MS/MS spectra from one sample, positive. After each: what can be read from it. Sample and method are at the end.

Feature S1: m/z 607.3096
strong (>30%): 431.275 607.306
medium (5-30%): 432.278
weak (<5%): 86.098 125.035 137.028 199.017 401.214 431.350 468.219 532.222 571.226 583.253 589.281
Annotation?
Likely Cholic acid glucuronide, CC(CCC(=O)O)C1CCC2C3C(O)CC4CC(OC5OC(C(=O)O)C(O)C(O)C5O)CCC4(C)C3CC(O)C12C or a close isomer (C30H48O11, [M+Na]+). (p = 0.80).
Assigned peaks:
  431.275: C24H40NaO5+ (loss of C6H8O6)
  607.306: C30H48NaO11+ precursor
Chance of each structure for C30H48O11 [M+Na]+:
  choloyl-24-O-(beta-glucuronate), CC(CCC(=O)OC1OC(C(=O)O)C(O)C(O)C1O)C1CCC2C3C(O)CC4CC(O)CCC4(C)C3CC(O)C12C: 7%
  Cholic acid glucuronide, CC(CCC(=O)O)C1CCC2C3C(O)CC4CC(OC5OC(C(=O)O)C(O)C(O)C5O)CCC4(C)C3CC(O)C12C: 4%
  not listed: 89%

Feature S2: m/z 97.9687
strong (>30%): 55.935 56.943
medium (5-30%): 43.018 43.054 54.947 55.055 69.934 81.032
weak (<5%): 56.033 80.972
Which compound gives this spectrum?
Likely inorganic or metal-containing ion. (p = 0.80).

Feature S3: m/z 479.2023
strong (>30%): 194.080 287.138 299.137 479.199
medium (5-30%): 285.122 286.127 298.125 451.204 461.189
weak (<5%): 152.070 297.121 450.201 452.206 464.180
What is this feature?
Tentative composition C23H31N2O9+. (p = 0.64).
Assigned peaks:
  152.070: C8H10NO2+
  194.080: C10H12NO3+
  285.122: C16H17N2O3+ (loss of C7H14O6)
  286.127: C13H20NO6+ (loss of C10H11NO3)
  287.138: C16H19N2O3+ (loss of C7H12O6)
  299.137: C17H19N2O3+ (loss of C6H12O6)
  451.204: C22H31N2O8+ (loss of CO)
  461.189: C23H29N2O8+ (loss of H2O)
  479.199: C23H31N2O9+ precursor

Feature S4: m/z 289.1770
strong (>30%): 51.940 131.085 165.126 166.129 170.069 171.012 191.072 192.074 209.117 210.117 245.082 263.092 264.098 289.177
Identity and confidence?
No annotation.

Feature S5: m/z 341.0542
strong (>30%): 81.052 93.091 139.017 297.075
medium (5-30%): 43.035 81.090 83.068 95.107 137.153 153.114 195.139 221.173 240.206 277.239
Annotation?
The ion is C17H15ClNaO4+. Another ion of the same compound would help confirm this. Much of the strong signal is not assigned to this ion.

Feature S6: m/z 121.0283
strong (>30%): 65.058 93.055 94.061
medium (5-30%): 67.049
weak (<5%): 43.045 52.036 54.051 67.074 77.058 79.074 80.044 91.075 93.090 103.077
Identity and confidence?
The ion is C7H5O2+. This scan alone may not settle the call. Much of the strong signal is not assigned to this ion.

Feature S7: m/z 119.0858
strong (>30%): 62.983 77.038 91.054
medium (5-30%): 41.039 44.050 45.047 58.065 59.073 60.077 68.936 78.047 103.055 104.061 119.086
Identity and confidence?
Tentative composition C9H11+. The call may need more than this one scan. (p = 0.78).
Assigned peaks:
  41.039: C3H5+ (loss of C6H6)
  77.038: C6H5+ (loss of C3H6)
  91.054: C7H7+ (loss of C2H4)
  103.055: C8H7+ (loss of CH4)
  104.061: C8H8+•
  119.086: C9H11+ precursor

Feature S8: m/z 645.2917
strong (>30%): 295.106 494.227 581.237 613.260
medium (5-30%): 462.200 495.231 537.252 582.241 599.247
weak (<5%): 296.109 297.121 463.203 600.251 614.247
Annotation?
Tentative composition C35H41N4O8+. (p = 0.62).
Assigned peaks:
  295.106: C17H15N2O3+
  462.200: C26H28N3O5+ (loss of C9H13NO3)
  494.227: C27H32N3O6+ (loss of C8H9NO2)
  537.252: C32H33N4O4+ (loss of C3H8O4)
  581.237: C33H33N4O6+ (loss of C2H8O2)
  599.247: C33H35N4O7+ (loss of C2H6O)
  613.260: C34H37N4O7+ (loss of CH4O)
  614.247: C34H36N3O8+ (loss of CH5N)

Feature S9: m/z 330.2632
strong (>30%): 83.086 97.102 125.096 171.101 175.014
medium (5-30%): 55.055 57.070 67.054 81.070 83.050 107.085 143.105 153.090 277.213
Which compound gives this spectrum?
Ion C18H36NO4+, likely [M+NH4]+ of C18H32O4; structure open. (p = 0.84).
Assigned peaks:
  55.055: C4H7+
  57.070: C4H9+
  67.054: C5H7+
  81.070: C6H9+
  83.050: C5H7O+
  83.086: C6H11+
  97.102: C7H13+
  107.085: C8H11+
  125.096: C8H13O+
  143.105: C8H15O2+ (loss of C10H21NO2)
  153.090: C9H13O2+ (loss of C9H23NO2)
  171.101: C9H15O3+ (loss of C9H21NO)
Chance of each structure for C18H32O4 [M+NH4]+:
  9-[(Z)-non-2-enoxy]-9-oxononanoic acid, CCCCCCC=CCOC(=O)CCCCCCCC(=O)O: 39%
  not listed: 61%

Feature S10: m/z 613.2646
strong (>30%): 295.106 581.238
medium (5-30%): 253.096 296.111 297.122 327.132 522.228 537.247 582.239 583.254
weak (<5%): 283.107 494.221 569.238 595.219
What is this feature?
Ion C34H37N4O7+, likely [M+H]+ of C34H36N4O7; structure open. Class: Tetrapyrroles and derivatives. (p = 0.76).
Assigned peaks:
  253.096: C15H13N2O2+
  295.106: C17H15N2O3+
  297.122: C17H17N2O3+
  327.132: C18H19N2O4+
  522.228: C33H32NO5+ (loss of CH5N3O2)
  537.247: C32H33N4O4+ (loss of C2H4O3)
  569.238: C32H33N4O6+ (loss of C2H4O)
  581.238: C33H33N4O6+ (loss of CH4O)
  583.254: C33H35N4O6+ (loss of CH2O)

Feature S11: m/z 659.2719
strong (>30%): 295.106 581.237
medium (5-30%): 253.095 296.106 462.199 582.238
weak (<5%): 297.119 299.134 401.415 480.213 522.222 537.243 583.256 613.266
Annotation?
Tentative formulas, best first: C35H39N4O9+ (97% of fragment height).

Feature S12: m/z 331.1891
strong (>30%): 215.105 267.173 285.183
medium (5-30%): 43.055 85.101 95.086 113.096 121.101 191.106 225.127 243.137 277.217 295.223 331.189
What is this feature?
[M+H]+ of C20H26O4; a weak lead is Carnosol, CC(C)c1cc2c(c(O)c1O)C13CCCC(C)(C)C1CC2OC3=O or something close to it. (p = 0.56).
Assigned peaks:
  43.055: C3H7+
  85.101: C6H13+
  95.086: C7H11+
  113.096: C7H13O+
  121.101: C9H13+
  191.106: C12H15O2+ (loss of C8H12O2)
  215.105: C14H15O2+ (loss of C6H12O2)
  225.127: C16H17O+ (loss of C4H10O3)
  243.137: C16H19O2+ (loss of C4H8O2)
  267.173: C19H23O+ (loss of CH2O2 + H2O)
  285.183: C19H25O2+ (loss of CH2O2)
  331.189: C20H27O4+ precursor
Chance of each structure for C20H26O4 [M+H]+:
  Carnosol, CC(C)c1cc2c(c(O)c1O)C13CCCC(C)(C)C1CC2OC3=O: 34%
  CC(C)c1cc(O)c2c(c1O)C1CC3C(C)(C)CCCC23C(=O)O1: 15%
  CC(C)c1cc2c(c(O)c1O)C1(C(=O)O)CCCC3(C)CC31CC2: 6%
  CC(C)c1cc2c(c(O)c1O)C1C3CCC(C)(C)C1CC2OC3=O: 5%
  CC(C)C1=CC(=O)C2=C(CCC3C(C)(C)CCCC23C(=O)O)C1=O: 3%
  not listed: 37%

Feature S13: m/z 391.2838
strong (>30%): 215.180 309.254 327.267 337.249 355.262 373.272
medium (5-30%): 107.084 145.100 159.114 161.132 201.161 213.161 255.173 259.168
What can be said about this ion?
[M+H]+ of C24H38O4; best candidate, uncertain: 12-Ketolithocholic acid, CC(CCC(=O)O)C1CCC2C3CCC4CC(O)CCC4(C)C3CC(=O)C12C. (p = 0.58).
Assigned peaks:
  107.084: C8H11+
  145.100: C11H13+
  161.132: C12H17+
  215.180: C16H23+ (loss of C8H16O4)
  259.168: C17H23O2+ (loss of C7H16O2)
  327.267: C23H35O+ (loss of CH2O2 + H2O)
  355.262: C24H35O2+ (loss of 2 H2O)
  373.272: C24H37O3+ (loss of H2O)
Chance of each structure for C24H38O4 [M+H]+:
  12-Ketolithocholic acid, CC(CCC(=O)O)C1CCC2C3CCC4CC(O)CCC4(C)C3CC(=O)C12C: 58%
  3a,7k-chenodeoxy-cholic-acid, CC(CCC(=O)O)C1CCC2C3C(=O)CC4CC(O)CCC4(C)C3CCC12C: 4%
  3beta-Hydroxy-11-oxo-5beta-cholan-24-oic Acid, CC(CCC(=O)O)C1CCC2C3CCC4CC(O)CCC4(C)C3C(=O)CC12C: 4%
  7beta-Hydroxy-12-oxo-5beta-cholan-24-oic Acid, CC(CCC(=O)O)C1CCC2C3C(O)CC4CCCCC4(C)C3CC(=O)C12C: 3%
  not listed: 31%

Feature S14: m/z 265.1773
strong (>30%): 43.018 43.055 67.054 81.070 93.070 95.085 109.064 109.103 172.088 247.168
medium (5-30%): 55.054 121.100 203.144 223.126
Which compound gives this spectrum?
Tentative composition C11H25N2O5+. The call may need more than this one scan. (p = 0.66).
Assigned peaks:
  43.018: C2H3O+
  43.055: C3H7+
  55.054: C4H7+
  67.054: C5H7+ (loss of C6H18N2O5)
  81.070: C6H9+ (loss of C5H16N2O5)
  93.070: C7H9+ (loss of C4H16N2O5)
  95.085: C7H11+ (loss of C4H14N2O5)
  109.064: C7H9O+ (loss of C4H16N2O4)
  121.100: C9H13+ (loss of C2H12N2O5)

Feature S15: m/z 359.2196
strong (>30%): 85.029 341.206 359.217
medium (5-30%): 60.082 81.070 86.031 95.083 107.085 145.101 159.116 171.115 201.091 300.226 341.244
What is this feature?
Ion C20H32NaO4+, likely [M+Na]+ of C20H32O4; structure open. This scan alone may not settle the call. (p = 0.77).
Assigned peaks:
  81.070: C6H9+
  85.029: C4H5O2+
  107.085: C8H11+
  145.101: C11H13+
  159.116: C12H15+
  171.115: C13H15+ (loss of C7H17NaO4)
  341.206: C20H30NaO3+ (loss of H2O)
  359.217: C20H32NaO4+ precursor
Chance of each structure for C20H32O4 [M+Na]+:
  PGB1, CCCCCC(O)C=CC1=C(CCCCCCC(=O)O)C(=O)CC1: 19%
  not listed: 81%

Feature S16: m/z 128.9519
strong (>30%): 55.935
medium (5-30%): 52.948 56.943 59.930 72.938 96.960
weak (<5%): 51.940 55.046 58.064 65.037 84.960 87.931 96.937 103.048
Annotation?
Likely inorganic or metal-containing ion. (p = 0.80).

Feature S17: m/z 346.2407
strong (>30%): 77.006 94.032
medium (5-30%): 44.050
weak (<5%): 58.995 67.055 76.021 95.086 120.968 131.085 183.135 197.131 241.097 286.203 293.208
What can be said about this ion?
Tentative composition C18H36NO3S+. (p = 0.78).
Assigned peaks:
  44.050: C2H6N+
  76.021: C2H6NS+
  77.006: C2H5OS+
  94.032: C2H8NOS+

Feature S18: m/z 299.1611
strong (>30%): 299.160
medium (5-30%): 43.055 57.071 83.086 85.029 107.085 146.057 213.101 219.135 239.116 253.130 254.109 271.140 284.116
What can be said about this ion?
The ion is C17H24NaO3+. Another ion of the same compound would help confirm this.

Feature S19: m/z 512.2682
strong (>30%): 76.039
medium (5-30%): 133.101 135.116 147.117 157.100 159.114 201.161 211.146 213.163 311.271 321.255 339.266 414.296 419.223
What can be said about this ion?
Tentative composition C26H42NO7S+. (p = 0.72).
Assigned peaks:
  76.039: C2H6NO2+
  133.101: C10H13+
  135.116: C10H15+
  147.117: C11H15+
  211.146: C16H19+
  213.163: C16H21+
  311.271: C23H35+
  321.255: C24H33+ (loss of C2H9NO7S)
  339.266: C24H35O+ (loss of C2H7NO6S)
  419.223: C24H35O4S+ (loss of C2H7NO3)
Chance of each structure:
  CC(CCC(=O)NCC(=O)O)C1CCC2C3CC=C4CC(OS(=O)(=O)O)CCC4(C)C3CCC12C as [M+H]+: 27%
  CC(CCC(=O)NCC(=O)O)C1CCC2C3C(O)CC4CC(OS(=O)(=O)O)CCC4(C)C3CCC12C as [M+H-H2O]+: 5%
  not listed: 68%

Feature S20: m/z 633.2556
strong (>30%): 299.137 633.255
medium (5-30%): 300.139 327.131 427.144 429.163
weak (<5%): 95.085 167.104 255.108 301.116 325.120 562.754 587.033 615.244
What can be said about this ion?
Tentative composition C33H37N4O9+. (p = 0.63).
Assigned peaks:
  95.085: C7H11+
  299.137: C17H19N2O3+
  427.144: C17H23N4O9+
  615.244: C33H35N4O8+ (loss of H2O)
  633.255: C33H37N4O9+ precursor

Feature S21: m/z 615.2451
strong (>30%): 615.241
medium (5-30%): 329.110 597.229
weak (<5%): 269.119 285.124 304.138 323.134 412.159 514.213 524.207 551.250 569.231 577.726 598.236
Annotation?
Not annotated.

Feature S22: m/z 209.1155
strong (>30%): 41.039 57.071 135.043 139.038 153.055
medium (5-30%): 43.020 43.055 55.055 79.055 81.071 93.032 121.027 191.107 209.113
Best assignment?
Ion C12H17O3+, likely [M+H]+ of C12H16O3; structure open. (p = 0.85).
Assigned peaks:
  41.039: C3H5+ (loss of C9H12O3)
  43.055: C3H7+ (loss of C9H10O3)
  55.055: C4H7+ (loss of C8H10O3)
  57.071: C4H9+ (loss of C8H8O3)
  79.055: C6H7+ (loss of C6H10O3)
  81.071: C6H9+ (loss of C6H8O3)
  93.032: C6H5O+ (loss of C6H12O2)
  121.027: C7H5O2+ (loss of C5H12O)
  135.043: C8H7O2+ (loss of C4H10O)
  139.038: C7H7O3+ (loss of C5H10)
  153.055: C8H9O3+ (loss of C4H8)
  191.107: C12H15O2+ (loss of H2O)

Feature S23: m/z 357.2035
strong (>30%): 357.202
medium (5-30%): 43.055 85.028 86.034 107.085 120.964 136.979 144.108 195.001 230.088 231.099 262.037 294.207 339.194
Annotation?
Tentative composition C20H30NaO4+.

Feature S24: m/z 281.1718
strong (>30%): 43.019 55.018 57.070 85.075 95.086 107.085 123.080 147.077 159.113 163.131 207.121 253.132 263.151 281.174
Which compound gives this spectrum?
Tentative composition C14H26NaO4+. The call may need more than this one scan. (p = 0.62).
Assigned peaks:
  43.019: C2H3O+
  55.018: C3H3O+
  57.070: C4H9+
  95.086: C7H11+ (loss of C7H15NaO4)
  107.085: C8H11+ (loss of C6H15NaO4)
  123.080: C8H11O+ (loss of C6H15NaO3)
  147.077: C8H12NaO+ (loss of C6H14O3)
  281.174: C14H26NaO4+ precursor

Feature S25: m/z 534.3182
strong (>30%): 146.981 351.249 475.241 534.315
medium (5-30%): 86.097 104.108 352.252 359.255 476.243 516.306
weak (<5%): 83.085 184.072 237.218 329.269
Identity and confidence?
A weak lead: LPC 16:0;O, C24H50NO8P, [M+Na]+. (p = 0.93).
Assigned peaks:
  86.097: C5H12N+
  104.108: C5H14NO+
  146.981: C2H5NaO4P+
  475.241: C21H41NaO8P+ (loss of C3H9N)
  516.306: C24H48NNaO7P+ (loss of H2O)
  534.315: C24H50NNaO8P+ precursor

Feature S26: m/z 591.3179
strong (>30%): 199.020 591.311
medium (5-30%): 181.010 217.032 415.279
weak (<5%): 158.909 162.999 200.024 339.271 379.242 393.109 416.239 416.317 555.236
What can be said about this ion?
[M+Na]+ of C30H48O10; a weak lead is chenodeoxycholoyl-24-O-(beta-glucuronate), CC(CCC(=O)OC1OC(C(=O)O)C(O)C(O)C1O)C1CCC2C3C(O)CC4CC(O)CCC4(C)C3CCC12C or something close to it. Class: Steroids and steroid derivatives. (p = 0.51).
Assigned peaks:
  181.010: C6H6NaO5+
  199.020: C6H8NaO6+
  217.032: C6H10NaO7+
  415.279: C24H40NaO4+ (loss of C6H8O6)
  591.311: C30H48NaO10+ precursor
Chance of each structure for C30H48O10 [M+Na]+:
  chenodeoxycholoyl-24-O-(beta-glucuronate), CC(CCC(=O)OC1OC(C(=O)O)C(O)C(O)C1O)C1CCC2C3C(O)CC4CC(O)CCC4(C)C3CCC12C: 24%
  CC(CCC(=O)O)C1CCC2C3C(O)CC4CC(OC5OC(C(=O)O)C(O)C(O)C5O)CCC4(C)C3CCC12C: 7%
  hyodeoxycholoyl-24-O-(beta-glucuronate), CC(CCC(=O)OC1OC(C(=O)O)C(O)C(O)C1O)C1CCC2C3CC(O)C4CC(O)CCC4(C)C3CCC12C: 6%
  hyodeoxycholate 6-O-(beta-glucuronate), CC(CCC(=O)O)C1CCC2C3CC(OC4OC(C(=O)O)C(O)C(O)C4O)C4CC(O)CCC4(C)C3CCC12C: 5%
  not listed: 58%

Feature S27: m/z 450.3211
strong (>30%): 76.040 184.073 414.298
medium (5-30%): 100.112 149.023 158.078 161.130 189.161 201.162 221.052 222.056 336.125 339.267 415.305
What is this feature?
Precursor loses 2 H2O to 414.298. Tentative formulas, best first: C26H44NO5+ (75% of fragment height). If C26H44NO5+: peaks explained: 414.298 C26H40NO3+, 339.267 C24H35O+, 201.162 C15H21+, 149.023 C8H5O3+, 100.112 C6H14N+, 76.040 C2H6NO2+. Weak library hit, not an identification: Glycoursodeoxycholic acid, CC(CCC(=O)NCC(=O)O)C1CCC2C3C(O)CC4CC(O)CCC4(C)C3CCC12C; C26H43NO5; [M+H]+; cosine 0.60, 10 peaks.

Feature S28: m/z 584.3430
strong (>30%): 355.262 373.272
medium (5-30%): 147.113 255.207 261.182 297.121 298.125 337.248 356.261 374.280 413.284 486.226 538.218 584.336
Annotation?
Tentative composition C30H50NO10+. (p = 0.53).
Assigned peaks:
  297.121: C14H19NO6+•
  355.262: C24H35O2+
  373.272: C24H37O3+
  584.336: C30H50NO10+ precursor

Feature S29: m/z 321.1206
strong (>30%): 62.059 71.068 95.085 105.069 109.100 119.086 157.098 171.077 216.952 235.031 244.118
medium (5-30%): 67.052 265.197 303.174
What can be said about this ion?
Low-mass fragments fit 119.086 C9H11+, 105.069 C8H9+, 95.085 C7H11+, 62.059 C2H8NO+.

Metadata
Source: Homo sapiens
Acquired on: 6545 Q-TOF LC/MS
Dataset: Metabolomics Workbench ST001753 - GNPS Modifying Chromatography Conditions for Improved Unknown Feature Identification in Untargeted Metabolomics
Tags: GNPS
